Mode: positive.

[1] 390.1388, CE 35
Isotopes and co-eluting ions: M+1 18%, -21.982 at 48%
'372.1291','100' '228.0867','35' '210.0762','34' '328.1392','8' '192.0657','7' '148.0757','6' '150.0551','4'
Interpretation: Mass differences fit H2O to 372.1291, C6H10O5 to 228.0867, C6H12O6 to 210.0762. Eluted at 1475 s.

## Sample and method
Listed for the study as a whole: Petroselinum crispum, blank sample
MS platform: LTQ-FT (Thermo Fisher Scientific)
This injection: treatment: greenhouse grown, 34S labeled; organism: Petroselinum crispum; tissue: shoot; cultivar: Paramount
Data set: LC-MS analysis of parsley
Accession: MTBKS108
